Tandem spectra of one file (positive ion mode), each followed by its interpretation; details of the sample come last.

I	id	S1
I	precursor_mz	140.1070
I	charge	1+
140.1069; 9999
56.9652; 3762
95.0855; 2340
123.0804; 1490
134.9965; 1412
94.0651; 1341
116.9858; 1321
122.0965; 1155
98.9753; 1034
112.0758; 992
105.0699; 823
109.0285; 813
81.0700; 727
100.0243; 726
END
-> Composition C8H14NO+; not identified further. A better scan would help confirm this. Estimated probability 0.95. RT = 2.9 min.
Peak assignments: 140.1069 = precursor | 123.0804 = C8H11O+ (loss of NH3) | 122.0965 = C8H12N+ (loss of H2O) | 112.0758 = C6H10NO+ (loss of C2H4) | 105.0699 = C8H9+ (loss of H2O + NH3) | 95.0855 = C7H11+ (loss of CH3NO) | 94.0651 = C6H8N+ (loss of C2H6O) | 81.0700 = C6H9+ (loss of C2H5NO)
Chance of each structure for C8H13NO [M+H]+: 4,4-dimethyl-2,3-dihydro-1H-azepin-7-one, CC1(C)C=CC(=O)NCC1: 0.07 | other: 0.93

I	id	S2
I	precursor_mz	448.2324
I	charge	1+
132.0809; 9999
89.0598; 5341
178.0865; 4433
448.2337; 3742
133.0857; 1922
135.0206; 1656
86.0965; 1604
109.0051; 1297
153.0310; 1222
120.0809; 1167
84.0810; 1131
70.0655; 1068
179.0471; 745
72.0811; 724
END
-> Fragments with one fitting formula: 132.0809 C9H10N+, 120.0809 C8H10N+, 89.0598 C4H9O2+, 86.0965 C5H12N+, 84.0810 C5H10N+, 72.0811 C4H10N+, 70.0655 C4H8N+. Commonly read as 89.0598 (polyethylene glycol unit), 86.0965 (leucine or isoleucine immonium), though other structures fit. RT = 3.0 min

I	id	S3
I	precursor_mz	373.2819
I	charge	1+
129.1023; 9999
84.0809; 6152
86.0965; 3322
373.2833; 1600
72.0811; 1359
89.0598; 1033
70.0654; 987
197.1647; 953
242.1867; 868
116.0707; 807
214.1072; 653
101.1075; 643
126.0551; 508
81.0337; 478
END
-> [M+H]+ of C18H36N4O4; a weak lead is Lys-Ile-Leu, CCC(C)C(NC(=O)C(N)CCCCN)C(=O)NC(CC(C)C)C(=O)O or something close to it. Likely class: Polypeptides. Estimated probability 0.52. RT = 3.0 min.
Peak assignments: 373.2833 = precursor | 242.1867 = C12H24N3O2+ | 214.1072 = C10H16NO4+ | 197.1647 = C11H21N2O+ | 129.1023 = C6H13N2O+ | 126.0551 = C6H8NO2+ | 116.0707 = C5H10NO2+ | 101.1075 = C5H13N2+ | 86.0965 = C5H12N+ | 84.0809 = C5H10N+ | 81.0337 = C5H5O+ | 72.0811 = C4H10N+ | 70.0654 = C4H8N+

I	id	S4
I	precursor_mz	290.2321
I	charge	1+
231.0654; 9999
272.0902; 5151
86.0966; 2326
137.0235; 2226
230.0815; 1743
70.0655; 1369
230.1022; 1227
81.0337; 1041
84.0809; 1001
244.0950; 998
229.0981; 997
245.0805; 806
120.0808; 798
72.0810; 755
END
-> Composition C15H32NO4+; not identified further. A better scan would help confirm this. Much of the strong signal is not assigned to this ion. RT = 3.0 min

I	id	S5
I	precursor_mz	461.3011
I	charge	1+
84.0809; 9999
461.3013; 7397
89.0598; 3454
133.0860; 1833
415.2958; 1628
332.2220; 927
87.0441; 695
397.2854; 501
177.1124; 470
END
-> Losses from the precursor: CH2O2 to 415.2958. Fragments with one fitting formula: 133.0860 C6H13O3+, 89.0598 C4H9O2+, 87.0441 C4H7O2+, 84.0809 C5H10N+. Commonly read as 133.0860 (polyethylene glycol unit), 89.0598 (polyethylene glycol unit), 84.0809 (lysine or pipecolate immonium), though other structures fit. RT = 3.1 min

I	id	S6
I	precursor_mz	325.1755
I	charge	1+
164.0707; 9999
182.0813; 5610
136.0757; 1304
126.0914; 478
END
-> Tentative composition C16H25N2O5+. Another ion of the same compound would help confirm this. Estimated probability 0.78. RT = 3.1 min.
Peak assignments: 182.0813 = C9H12NO3+ | 164.0707 = C9H10NO2+ | 136.0757 = C8H10NO+ | 126.0914 = C7H12NO+

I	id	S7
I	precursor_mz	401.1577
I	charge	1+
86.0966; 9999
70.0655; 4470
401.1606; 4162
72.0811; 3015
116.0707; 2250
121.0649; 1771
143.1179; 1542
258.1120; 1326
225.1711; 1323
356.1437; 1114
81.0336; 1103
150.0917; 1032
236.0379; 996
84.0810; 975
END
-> Fragments with one fitting formula: 150.0917 C9H12NO+, 143.1179 C7H15N2O+, 121.0649 C8H9O+, 116.0707 C5H10NO2+, 86.0966 C5H12N+, 84.0810 C5H10N+, 81.0336 C5H5O+, 72.0811 C4H10N+, 70.0655 C4H8N+. Commonly read as 86.0966 (leucine or isoleucine immonium), 70.0655 (proline immonium), though other structures fit. RT = 3.1 min

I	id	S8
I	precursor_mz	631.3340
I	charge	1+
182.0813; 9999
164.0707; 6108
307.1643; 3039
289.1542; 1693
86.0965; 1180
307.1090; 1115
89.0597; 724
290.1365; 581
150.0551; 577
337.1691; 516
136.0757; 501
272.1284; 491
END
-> Fragments with one fitting formula: 89.0597 C4H9O2+, 86.0965 C5H12N+. RT = 3.1 min

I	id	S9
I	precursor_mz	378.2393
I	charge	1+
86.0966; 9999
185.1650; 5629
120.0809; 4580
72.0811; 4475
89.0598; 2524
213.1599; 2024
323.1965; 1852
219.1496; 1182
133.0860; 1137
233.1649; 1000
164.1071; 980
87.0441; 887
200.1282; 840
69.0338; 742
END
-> [M+H]+ of C20H31N3O4; a weak lead is Val-Ile-Phe, CCC(C)C(NC(=O)C(N)C(C)C)C(=O)NC(Cc1ccccc1)C(=O)O or something close to it. Likely class: Polypeptides. Estimated probability 0.52. RT = 3.2 min.
Peak assignments: 323.1965 = C17H27N2O4+ (loss of C3H5N) | 233.1649 = C14H21N2O+ | 219.1496 = C13H19N2O+ | 213.1599 = C11H21N2O2+ | 200.1282 = C10H18NO3+ | 185.1650 = C10H21N2O+ | 164.1071 = C10H14NO+ | 120.0809 = C8H10N+ | 87.0441 = C4H7O2+ | 86.0966 = C5H12N+ | 72.0811 = C4H10N+ | 69.0338 = C4H5O+
Chance of each structure for C20H31N3O4 [M+H]+: Val-Leu-Phe, CC(C)CC(NC(=O)C(N)C(C)C)C(=O)NC(Cc1ccccc1)C(=O)O: 0.19 | Val-Ile-Phe, CCC(C)C(NC(=O)C(N)C(C)C)C(=O)NC(Cc1ccccc1)C(=O)O: 0.08 | other: 0.73

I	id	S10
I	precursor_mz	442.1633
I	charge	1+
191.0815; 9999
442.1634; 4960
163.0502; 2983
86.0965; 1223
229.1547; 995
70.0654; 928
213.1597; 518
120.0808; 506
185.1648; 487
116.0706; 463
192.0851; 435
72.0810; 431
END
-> [M+H]+ of C22H24ClN5O3; a weak lead is O=c1[nH]c2cc(O)ccc2n1CCCN1CCC(n2c(=O)[nH]c3cc(Cl)ccc32)CC1 or something close to it. Likely class: Benzimidazoles. Estimated probability 0.51. RT = 3.2 min.
Peak assignments: 442.1634 = precursor | 191.0815 = C10H11N2O2+ | 163.0502 = C8H7N2O2+ | 120.0808 = C8H10N+ | 116.0706 = C5H10NO2+ | 86.0965 = C5H12N+ | 72.0810 = C4H10N+ | 70.0654 = C4H8N+
Chance of each structure for C22H24ClN5O3 [M+H]+: O=c1[nH]c2cc(O)ccc2n1CCCN1CCC(n2c(=O)[nH]c3cc(Cl)ccc32)CC1: 0.39 | O=c1[nH]c2ccc(O)cc2n1CCCN1CCC(n2c(=O)[nH]c3cc(Cl)ccc32)CC1: 0.21 | O=c1[nH]c2cccc(O)c2n1CCCN1CCC(n2c(=O)[nH]c3cc(Cl)ccc32)CC1: 0.10 | other: 0.30

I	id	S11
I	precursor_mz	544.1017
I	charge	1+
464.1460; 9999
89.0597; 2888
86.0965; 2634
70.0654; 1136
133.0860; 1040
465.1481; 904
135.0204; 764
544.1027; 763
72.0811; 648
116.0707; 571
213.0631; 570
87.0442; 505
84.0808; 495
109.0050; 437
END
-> C22H24ClN5NaO6S+; most likely C22H24ClN5O6S as [M+Na]+. No structure assigned. Another ion of the same compound would help confirm this. Estimated probability 0.86. RT = 3.2 min.
Peak assignments: 544.1027 = precursor | 464.1460 = C22H24ClN5NaO3+ (loss of SO3) | 116.0707 = C5H10NO2+ | 87.0442 = C4H7O2+ | 86.0965 = C5H12N+ | 84.0808 = C5H10N+ | 72.0811 = C4H10N+ | 70.0654 = C4H8N+

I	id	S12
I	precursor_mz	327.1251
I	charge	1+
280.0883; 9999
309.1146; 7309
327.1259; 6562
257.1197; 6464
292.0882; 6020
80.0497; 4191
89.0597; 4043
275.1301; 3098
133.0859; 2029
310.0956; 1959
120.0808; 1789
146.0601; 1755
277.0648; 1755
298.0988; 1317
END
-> [M+H]+ of C19H19ClN2O; a weak lead is OC1Cc2cccnc2C(=C2CCNCC2)c2ccc(Cl)cc21 or something close to it. Likely class: Benzazepines. Estimated probability 0.50. RT = 3.2 min.
Peak assignments: 327.1259 = precursor | 309.1146 = C19H18ClN2+ (loss of H2O) | 298.0988 = C18H17ClNO+ (loss of CH3N) | 292.0882 = C19H15ClN+ (loss of H2O + NH3) | 280.0883 = C18H15ClN+ (loss of CH5NO) | 277.0648 = C18H12ClN+• | 257.1197 = C19H15N+• | 146.0601 = C9H8NO+ | 120.0808 = C8H10N+ | 80.0497 = C5H6N+
Chance of each structure for C19H19ClN2O [M+H]+: OC1Cc2cccnc2C(=C2CCNCC2)c2ccc(Cl)cc21: 0.11 | OC1Cc2cc(Cl)ccc2C(=C2CCNCC2)c2ncccc21: 0.09 | [O-][n+]1cccc2c1C(=C1CCNCC1)c1ccc(Cl)cc1CC2: 0.04 | OC1(C2CCNCC2)c2ccc(Cl)cc2C=Cc2cccnc21: 0.03 | other: 0.73

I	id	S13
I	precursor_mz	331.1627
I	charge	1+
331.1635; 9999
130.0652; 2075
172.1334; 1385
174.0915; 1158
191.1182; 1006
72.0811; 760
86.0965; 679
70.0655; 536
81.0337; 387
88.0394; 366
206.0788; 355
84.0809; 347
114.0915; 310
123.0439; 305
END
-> Tentative composition C16H24N2NaO4+. Likely class: Carboxylic acids and derivatives. Another ion of the same compound would help confirm this. Estimated probability 0.88. RT = 3.3 min.
Peak assignments: 331.1635 = precursor | 206.0788 = C9H13NNaO3+ | 191.1182 = C11H15N2O+ | 174.0915 = C11H12NO+ | 172.1334 = C9H18NO2+ | 130.0652 = C9H8N+ | 123.0439 = C7H7O2+ | 114.0915 = C6H12NO+ | 88.0394 = C3H6NO2+ | 86.0965 = C5H12N+ | 84.0809 = C5H10N+ | 81.0337 = C5H5O+ | 72.0811 = C4H10N+ | 70.0655 = C4H8N+

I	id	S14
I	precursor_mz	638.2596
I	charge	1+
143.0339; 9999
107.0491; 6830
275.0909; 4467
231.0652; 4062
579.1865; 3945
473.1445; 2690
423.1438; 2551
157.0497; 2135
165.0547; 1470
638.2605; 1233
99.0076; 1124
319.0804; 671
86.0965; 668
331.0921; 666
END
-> Losses from the precursor: C3H9N to 579.1865. Fragments with one fitting formula: 99.0076 C4H3O3+, 86.0965 C5H12N+. RT = 3.3 min

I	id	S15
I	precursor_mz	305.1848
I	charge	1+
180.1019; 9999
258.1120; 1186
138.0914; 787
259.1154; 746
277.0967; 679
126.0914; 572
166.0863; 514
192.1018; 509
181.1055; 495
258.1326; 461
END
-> Tentative composition C17H25N2O3+. A better scan would help confirm this. Estimated probability 0.82. RT = 3.3 min.
Peak assignments: 192.1018 = C11H14NO2+ | 180.1019 = C10H14NO2+ | 166.0863 = C9H12NO2+ | 138.0914 = C8H12NO+ | 126.0914 = C7H12NO+

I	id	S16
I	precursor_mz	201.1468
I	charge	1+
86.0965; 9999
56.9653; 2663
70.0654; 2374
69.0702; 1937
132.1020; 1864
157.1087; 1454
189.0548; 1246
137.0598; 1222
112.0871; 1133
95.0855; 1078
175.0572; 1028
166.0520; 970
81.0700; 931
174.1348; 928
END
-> Fragments with one fitting formula: 174.1348 C6H16N5O+, 132.1020 C6H14NO2+, 95.0855 C7H11+, 81.0700 C6H9+. RT = 3.3 min

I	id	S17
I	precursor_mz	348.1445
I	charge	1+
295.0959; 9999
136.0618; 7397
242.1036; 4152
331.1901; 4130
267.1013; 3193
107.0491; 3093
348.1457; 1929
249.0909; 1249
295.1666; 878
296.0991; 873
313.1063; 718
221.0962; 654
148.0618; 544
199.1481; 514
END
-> Tentative composition C18H22NO6+. Estimated probability 0.89. RT = 3.4 min.
Peak assignments: 348.1457 = precursor | 313.1063 = C18H17O5+ (loss of H2O + NH3) | 295.0959 = C18H15O4+ (loss of 2 H2O + NH3) | 267.1013 = C17H15O3+ (loss of CH7NO3) | 249.0909 = C17H13O2+ (loss of CH9NO4) | 242.1036 = C11H16NO5+ | 221.0962 = C16H13O+ | 199.1481 = C15H19+ | 107.0491 = C7H7O+

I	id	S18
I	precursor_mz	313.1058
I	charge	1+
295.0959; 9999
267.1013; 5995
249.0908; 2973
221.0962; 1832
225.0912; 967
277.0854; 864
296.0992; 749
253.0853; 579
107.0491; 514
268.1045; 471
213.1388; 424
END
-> C18H17O5+; most likely C18H16O5 as [M+H]+. No structure assigned. Estimated probability 0.88. RT = 3.4 min.
Peak assignments: 295.0959 = C18H15O4+ (loss of H2O) | 277.0854 = C18H13O3+ (loss of 2 H2O) | 267.1013 = C17H15O3+ (loss of CH2O2) | 253.0853 = C16H13O3+ (loss of C2H4O2) | 249.0908 = C17H13O2+ (loss of CH2O2 + H2O) | 225.0912 = C15H13O2+ (loss of C3H4O3) | 221.0962 = C16H13O+ (loss of C2H4O4) | 107.0491 = C7H7O+

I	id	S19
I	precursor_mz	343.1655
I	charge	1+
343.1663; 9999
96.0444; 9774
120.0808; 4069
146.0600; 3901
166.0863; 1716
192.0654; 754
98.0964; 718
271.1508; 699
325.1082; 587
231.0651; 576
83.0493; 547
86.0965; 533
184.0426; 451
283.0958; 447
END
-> C19H23N2O4+; most likely C19H22N2O4 as [M+H]+. No structure assigned. Likely class: Carboxylic acids and derivatives. Estimated probability 0.84. RT = 3.4 min.
Peak assignments: 343.1663 = precursor | 283.0958 = C17H15O4+ (loss of C2H8N2) | 231.0651 = C13H11O4+ | 192.0654 = C10H10NO3+ | 166.0863 = C9H12NO2+ | 146.0600 = C9H8NO+ | 120.0808 = C8H10N+ | 98.0964 = C6H12N+ | 96.0444 = C5H6NO+ | 86.0965 = C5H12N+ | 83.0493 = C5H7O+

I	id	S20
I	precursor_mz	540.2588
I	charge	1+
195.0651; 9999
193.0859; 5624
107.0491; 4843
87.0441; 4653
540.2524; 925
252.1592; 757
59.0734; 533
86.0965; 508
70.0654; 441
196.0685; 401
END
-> Fragments with one fitting formula: 87.0441 C4H7O2+, 86.0965 C5H12N+. RT = 3.4 min

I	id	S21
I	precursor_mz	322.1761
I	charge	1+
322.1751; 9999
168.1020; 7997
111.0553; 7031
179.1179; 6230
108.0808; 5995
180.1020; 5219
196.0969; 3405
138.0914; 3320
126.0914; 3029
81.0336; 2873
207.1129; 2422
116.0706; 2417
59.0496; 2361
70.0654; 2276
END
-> Tentative composition C16H24N3O4+. Estimated probability 0.55. RT = 3.4 min.
Peak assignments: 322.1751 = precursor | 207.1129 = C11H15N2O2+ | 196.0969 = C10H14NO3+ | 180.1020 = C10H14NO2+ | 179.1179 = C10H15N2O+ | 168.1020 = C9H14NO2+ | 138.0914 = C8H12NO+ | 126.0914 = C7H12NO+ | 116.0706 = C5H10NO2+ | 111.0553 = C5H7N2O+ | 108.0808 = C7H10N+ | 81.0336 = C5H5O+ | 70.0654 = C4H8N+ | 59.0496 = C3H7O+

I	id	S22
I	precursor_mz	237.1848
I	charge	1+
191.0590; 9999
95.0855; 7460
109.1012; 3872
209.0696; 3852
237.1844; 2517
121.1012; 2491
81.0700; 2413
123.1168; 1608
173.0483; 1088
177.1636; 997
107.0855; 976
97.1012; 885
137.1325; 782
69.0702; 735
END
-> C15H25O2+; most likely C15H24O2 as [M+H]+. No structure assigned. Estimated probability 0.83. RT = 3.5 min.
Peak assignments: 237.1844 = precursor | 177.1636 = C13H21+ (loss of C2H4O2) | 137.1325 = C10H17+ | 123.1168 = C9H15+ | 109.1012 = C8H13+ | 107.0855 = C8H11+ | 97.1012 = C7H13+ | 95.0855 = C7H11+ | 81.0700 = C6H9+ | 69.0702 = C5H9+

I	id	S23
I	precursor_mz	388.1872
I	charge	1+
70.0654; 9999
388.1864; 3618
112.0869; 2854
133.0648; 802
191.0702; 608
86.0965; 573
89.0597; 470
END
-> C20H26N3O5+; most likely C20H25N3O5 as [M+H]+. No structure assigned. A better scan would help confirm this. Estimated probability 0.79. RT = 3.5 min.
Peak assignments: 388.1864 = precursor | 191.0702 = C11H11O3+ | 133.0648 = C9H9O+ | 112.0869 = C5H10N3+ | 86.0965 = C5H12N+ | 70.0654 = C4H8N+

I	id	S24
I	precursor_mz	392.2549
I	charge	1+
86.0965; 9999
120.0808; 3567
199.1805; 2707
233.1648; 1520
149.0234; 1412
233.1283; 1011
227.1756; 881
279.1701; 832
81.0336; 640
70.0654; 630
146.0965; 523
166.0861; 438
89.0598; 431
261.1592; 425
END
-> [M+H]+ of C21H33N3O4; a weak lead is Leu-Phe-Ile, CCC(C)C(NC(=O)C(Cc1ccccc1)NC(=O)C(N)CC(C)C)C(=O)O or something close to it. Estimated probability 0.52. RT = 3.5 min.
Peak assignments: 279.1701 = C15H23N2O3+ | 261.1592 = C15H21N2O2+ | 233.1648 = C14H21N2O+ | 233.1283 = C13H17N2O2+ | 227.1756 = C12H23N2O2+ | 199.1805 = C11H23N2O+ | 166.0861 = C9H12NO2+ | 149.0234 = C8H5O3+ | 146.0965 = C10H12N+ | 120.0808 = C8H10N+ | 86.0965 = C5H12N+ | 81.0336 = C5H5O+ | 70.0654 = C4H8N+
Chance of each structure for C21H33N3O4 [M+H]+: Ile-Phe-Ile, CCC(C)C(N)C(=O)NC(Cc1ccccc1)C(=O)NC(C(=O)O)C(C)CC: 0.09 | Leu-Phe-Ile, CCC(C)C(NC(=O)C(Cc1ccccc1)NC(=O)C(N)CC(C)C)C(=O)O: 0.07 | Leu-Phe-Leu, CC(C)CC(N)C(=O)NC(Cc1ccccc1)C(=O)NC(CC(C)C)C(=O)O: 0.05 | Ile-Phe-Leu, CCC(C)C(N)C(=O)NC(Cc1ccccc1)C(=O)NC(CC(C)C)C(=O)O: 0.03 | other: 0.76

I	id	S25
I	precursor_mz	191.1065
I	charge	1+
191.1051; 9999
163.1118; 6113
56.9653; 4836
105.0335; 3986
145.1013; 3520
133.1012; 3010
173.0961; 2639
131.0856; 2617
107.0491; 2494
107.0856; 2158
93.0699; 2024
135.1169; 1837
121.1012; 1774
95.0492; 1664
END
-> Losses from the precursor: H2O to 173.0961, CO to 163.1118, CH2O2 to 145.1013, C2H4O2 to 131.0856. Fragments with one fitting formula: 145.1013 C11H13+, 135.1169 C10H15+, 133.1012 C10H13+, 131.0856 C10H11+, 107.0856 C8H11+, 95.0492 C6H7O+, 93.0699 C7H9+. RT = 3.5 min

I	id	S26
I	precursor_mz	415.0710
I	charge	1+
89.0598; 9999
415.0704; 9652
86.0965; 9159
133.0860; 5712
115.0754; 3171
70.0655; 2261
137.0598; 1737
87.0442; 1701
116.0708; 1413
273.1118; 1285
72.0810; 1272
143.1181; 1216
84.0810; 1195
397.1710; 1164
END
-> Candidate ion formulas, none certain: C18H15N4O6S+ (96% of fragment height). Fragments with one fitting formula: 143.1181 C7H15N2O+, 133.0860 C6H13O3+, 116.0708 C5H10NO2+, 115.0754 C6H11O2+, 89.0598 C4H9O2+, 87.0442 C4H7O2+, 86.0965 C5H12N+, 84.0810 C5H10N+, 72.0810 C4H10N+, 70.0655 C4H8N+. Commonly read as 133.0860 (polyethylene glycol unit), 89.0598 (polyethylene glycol unit), 86.0965 (leucine or isoleucine immonium), though other structures fit. RT = 3.5 min

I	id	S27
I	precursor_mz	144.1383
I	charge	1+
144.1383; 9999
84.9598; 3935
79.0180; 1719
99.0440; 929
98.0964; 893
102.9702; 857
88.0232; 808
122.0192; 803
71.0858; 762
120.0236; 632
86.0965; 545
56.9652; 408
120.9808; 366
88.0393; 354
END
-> C8H18NO+; most likely C8H17NO as [M+H]+. No structure assigned. RT = 3.6 min

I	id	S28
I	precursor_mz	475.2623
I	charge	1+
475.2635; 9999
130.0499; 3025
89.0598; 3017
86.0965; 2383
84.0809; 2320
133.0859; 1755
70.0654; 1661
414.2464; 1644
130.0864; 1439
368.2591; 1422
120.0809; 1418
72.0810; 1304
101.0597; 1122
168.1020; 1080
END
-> Fragments with one fitting formula: 130.0864 C6H12NO2+, 130.0499 C5H8NO3+, 120.0809 C8H10N+, 101.0597 C5H9O2+, 89.0598 C4H9O2+, 86.0965 C5H12N+, 84.0809 C5H10N+, 72.0810 C4H10N+, 70.0654 C4H8N+. Commonly read as 120.0809 (phenylalanine immonium), 89.0598 (polyethylene glycol unit), 86.0965 (leucine or isoleucine immonium), though other structures fit. RT = 3.6 min

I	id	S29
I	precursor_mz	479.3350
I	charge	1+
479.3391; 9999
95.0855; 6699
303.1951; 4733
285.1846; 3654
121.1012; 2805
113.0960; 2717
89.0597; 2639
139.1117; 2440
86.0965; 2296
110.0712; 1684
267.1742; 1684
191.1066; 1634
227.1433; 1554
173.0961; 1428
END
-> Fragments with one fitting formula: 110.0712 C5H8N3+, 95.0855 C7H11+, 89.0597 C4H9O2+, 86.0965 C5H12N+. Commonly read as 110.0712 (histidine immonium), 89.0597 (polyethylene glycol unit), 86.0965 (leucine or isoleucine immonium), though other structures fit. RT = 3.7 min

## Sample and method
Organism or sample type: Homo sapiens
MS platform: Q Exactive
Study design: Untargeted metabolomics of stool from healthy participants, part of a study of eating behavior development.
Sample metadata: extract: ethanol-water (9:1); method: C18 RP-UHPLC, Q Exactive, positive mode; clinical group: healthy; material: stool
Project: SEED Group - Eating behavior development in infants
